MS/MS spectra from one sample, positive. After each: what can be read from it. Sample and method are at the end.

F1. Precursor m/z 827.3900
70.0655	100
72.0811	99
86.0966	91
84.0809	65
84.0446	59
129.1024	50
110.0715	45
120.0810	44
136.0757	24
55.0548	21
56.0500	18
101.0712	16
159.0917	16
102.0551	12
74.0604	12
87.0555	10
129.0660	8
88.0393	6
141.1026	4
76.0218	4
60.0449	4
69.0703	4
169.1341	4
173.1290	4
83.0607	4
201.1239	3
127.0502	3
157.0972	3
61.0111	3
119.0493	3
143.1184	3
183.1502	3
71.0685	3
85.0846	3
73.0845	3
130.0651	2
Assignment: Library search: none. Formula: undetermined. By mass alone: 159.0917 C10H11N2+, 136.0757 C8H10NO+, 129.1024 C6H13N2O+, 129.0660 C5H9N2O2+, 120.0810 C8H10N+, 110.0715 C5H8N3+, 102.0551 C4H8NO2+, 101.0712 C4H9N2O+, 88.0393 C3H6NO2+, 87.0555 C3H7N2O+, 86.0966 C5H12N+, 84.0809 C5H10N+, 84.0446 C4H6NO+, 74.0604 C3H8NO+, 72.0811 C4H10N+, 70.0655 C4H8N+, 56.0500 C3H6N+, 55.0548 C4H7+. Often a marker: 159.0917 (tryptophan immonium), 136.0757 (tyrosine immonium), 120.0810 (phenylalanine immonium); isomers are possible. RT = 272 s

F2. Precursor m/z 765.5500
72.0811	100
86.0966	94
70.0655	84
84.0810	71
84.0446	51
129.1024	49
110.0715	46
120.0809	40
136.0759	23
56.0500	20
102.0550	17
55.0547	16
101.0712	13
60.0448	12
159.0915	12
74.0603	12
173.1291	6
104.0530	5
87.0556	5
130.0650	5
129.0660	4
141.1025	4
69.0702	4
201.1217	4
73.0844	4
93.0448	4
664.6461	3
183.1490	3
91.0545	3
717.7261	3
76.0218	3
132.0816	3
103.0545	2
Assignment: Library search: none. Formula: undetermined. By mass alone: 173.1291 C8H17N2O2+, 159.0915 C10H11N2+, 136.0759 C8H10NO+, 129.1024 C6H13N2O+, 120.0809 C8H10N+, 110.0715 C5H8N3+, 102.0550 C4H8NO2+, 101.0712 C4H9N2O+, 86.0966 C5H12N+, 84.0810 C5H10N+, 84.0446 C4H6NO+, 74.0603 C3H8NO+, 72.0811 C4H10N+, 70.0655 C4H8N+, 60.0448 C2H6NO+, 56.0500 C3H6N+, 55.0547 C4H7+. Often a marker: 136.0759 (tyrosine immonium), 120.0809 (phenylalanine immonium), 110.0715 (histidine immonium); isomers are possible. RT = 275 s

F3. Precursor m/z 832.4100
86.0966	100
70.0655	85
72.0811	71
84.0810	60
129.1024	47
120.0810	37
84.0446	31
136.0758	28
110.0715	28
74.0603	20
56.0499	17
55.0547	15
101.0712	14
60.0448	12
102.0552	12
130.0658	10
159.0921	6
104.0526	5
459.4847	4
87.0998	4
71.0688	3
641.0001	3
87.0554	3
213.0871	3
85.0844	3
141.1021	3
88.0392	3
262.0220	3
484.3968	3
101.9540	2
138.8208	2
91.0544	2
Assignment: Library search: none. Formula: undetermined. By mass alone: 159.0921 C10H11N2+, 136.0758 C8H10NO+, 130.0658 C9H8N+, 129.1024 C6H13N2O+, 120.0810 C8H10N+, 110.0715 C5H8N3+, 102.0552 C4H8NO2+, 101.0712 C4H9N2O+, 86.0966 C5H12N+, 84.0810 C5H10N+, 84.0446 C4H6NO+, 74.0603 C3H8NO+, 72.0811 C4H10N+, 70.0655 C4H8N+, 60.0448 C2H6NO+, 56.0499 C3H6N+, 55.0547 C4H7+. Often a marker: 136.0758 (tyrosine immonium), 120.0810 (phenylalanine immonium), 110.0715 (histidine immonium); isomers are possible. RT = 311 s

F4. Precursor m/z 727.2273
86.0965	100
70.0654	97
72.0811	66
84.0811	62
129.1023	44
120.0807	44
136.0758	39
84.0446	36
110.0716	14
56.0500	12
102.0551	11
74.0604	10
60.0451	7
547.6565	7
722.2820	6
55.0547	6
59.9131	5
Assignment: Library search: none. Formula: undetermined. By mass alone: 136.0758 C8H10NO+, 129.1023 C6H13N2O+, 120.0807 C8H10N+, 110.0716 C5H8N3+, 102.0551 C4H8NO2+, 86.0965 C5H12N+, 84.0811 C5H10N+, 84.0446 C4H6NO+, 74.0604 C3H8NO+, 72.0811 C4H10N+, 70.0654 C4H8N+, 56.0500 C3H6N+, 55.0547 C4H7+. Often a marker: 136.0758 (tyrosine immonium), 120.0807 (phenylalanine immonium), 86.0965 (leucine or isoleucine immonium); isomers are possible. RT = 313 s

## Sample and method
Sample origin: Mus musculus
Acquired on: Q Exactive
Material: esophagus
Extract: methanol-water (1:1)
Method: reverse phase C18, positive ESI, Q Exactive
Study: ABX 3D Mouse Plates 1-16
Keywords: 3DMouse
